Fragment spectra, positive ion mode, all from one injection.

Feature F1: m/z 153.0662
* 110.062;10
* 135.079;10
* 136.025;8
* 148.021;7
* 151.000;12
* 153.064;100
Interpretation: Ion formula probably C7H9N2O2+. tR 0.9 min.

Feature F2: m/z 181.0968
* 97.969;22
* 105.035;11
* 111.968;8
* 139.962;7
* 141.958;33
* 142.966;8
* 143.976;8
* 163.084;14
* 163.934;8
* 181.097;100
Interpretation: Ion formula probably C9H13N2O2+. A better scan would help confirm this. tR 1.3 min.

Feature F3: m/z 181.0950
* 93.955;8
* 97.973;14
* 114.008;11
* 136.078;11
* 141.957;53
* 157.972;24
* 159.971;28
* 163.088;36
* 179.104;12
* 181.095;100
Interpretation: Ion formula probably C7H14N2NaO2+. Another ion of the same compound would help confirm this. Some main peaks are unassigned, so the spectrum may be mixed. tR 1.3 min.

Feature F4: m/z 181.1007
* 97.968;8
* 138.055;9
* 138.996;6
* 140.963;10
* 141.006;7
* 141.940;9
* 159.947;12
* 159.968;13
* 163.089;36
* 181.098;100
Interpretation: Mass differences fit H2O to 163.089. tR 1.3 min.

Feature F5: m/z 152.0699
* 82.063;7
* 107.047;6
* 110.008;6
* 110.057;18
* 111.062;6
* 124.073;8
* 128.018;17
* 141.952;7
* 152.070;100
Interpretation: Ion formula C8H10NO2+; adduct and structure open. A better scan would help confirm this. tR 1.6 min.

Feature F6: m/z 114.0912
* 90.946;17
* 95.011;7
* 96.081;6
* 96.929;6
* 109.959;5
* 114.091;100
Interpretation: C6H12NO+; most likely C6H11NO as [M+H]+. No structure assigned. tR 2.1 min.

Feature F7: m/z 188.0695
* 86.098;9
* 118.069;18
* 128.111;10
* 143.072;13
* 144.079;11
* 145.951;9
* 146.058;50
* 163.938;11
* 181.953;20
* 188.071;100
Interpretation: Ion formula probably C11H10NO2+. tR 2.2 min.

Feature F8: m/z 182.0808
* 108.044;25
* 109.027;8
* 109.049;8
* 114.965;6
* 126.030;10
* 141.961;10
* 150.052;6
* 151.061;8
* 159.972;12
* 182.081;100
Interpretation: C9H12NO3+; most likely C9H11NO3 as [M+H]+. No structure assigned. tR 2.2 min.

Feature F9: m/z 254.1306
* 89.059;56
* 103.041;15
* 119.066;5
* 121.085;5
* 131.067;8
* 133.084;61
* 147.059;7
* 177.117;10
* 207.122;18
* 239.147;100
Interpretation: Not annotated. tR 2.3 min.

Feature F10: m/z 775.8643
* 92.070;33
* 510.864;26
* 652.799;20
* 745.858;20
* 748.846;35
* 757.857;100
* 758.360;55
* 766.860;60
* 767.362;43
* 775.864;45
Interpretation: By mass alone: 92.070 C3H10NO2+. tR 2.4 min.

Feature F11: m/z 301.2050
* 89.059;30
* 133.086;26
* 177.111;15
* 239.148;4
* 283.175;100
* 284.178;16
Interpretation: By mass alone: 89.059 C4H9O2+. Possible markers: 89.059 (polyethylene glycol unit). tR 2.5 min.

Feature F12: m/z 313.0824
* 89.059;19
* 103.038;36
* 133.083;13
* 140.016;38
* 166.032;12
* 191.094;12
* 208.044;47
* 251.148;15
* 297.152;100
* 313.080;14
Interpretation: By mass alone: 103.038 C4H7O3+, 89.059 C4H9O2+. Possible markers: 89.059 (polyethylene glycol unit). tR 2.5 min.

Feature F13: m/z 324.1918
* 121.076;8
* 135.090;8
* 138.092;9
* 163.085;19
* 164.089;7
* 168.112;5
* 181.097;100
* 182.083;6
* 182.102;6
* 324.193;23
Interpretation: C16H26N3O4+; most likely C16H25N3O4 as [M+H]+. No structure assigned. tR 2.9 min.
Peaks:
  m/z 121.076 C7H9N2+
  m/z 135.090 C8H11N2+
  m/z 168.112 C8H14N3O+
  m/z 181.097 C9H13N2O2+
  m/z 324.193 C16H26N3O4+ (precursor)

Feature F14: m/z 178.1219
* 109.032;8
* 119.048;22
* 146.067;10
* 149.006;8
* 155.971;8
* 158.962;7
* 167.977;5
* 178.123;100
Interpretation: Ion formula probably C11H16NO+. tR 2.9 min.

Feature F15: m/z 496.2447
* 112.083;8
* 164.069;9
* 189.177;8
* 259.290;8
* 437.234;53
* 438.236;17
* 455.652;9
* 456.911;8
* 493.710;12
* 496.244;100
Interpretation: Not annotated. tR 3.0 min.

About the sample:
Organism or sample type: Homo sapiens
Mass spectrometer: maXis
Study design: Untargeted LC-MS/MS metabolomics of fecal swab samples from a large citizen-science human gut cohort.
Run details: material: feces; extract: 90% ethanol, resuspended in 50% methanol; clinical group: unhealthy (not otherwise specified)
Title: AmericanGut3K dataset
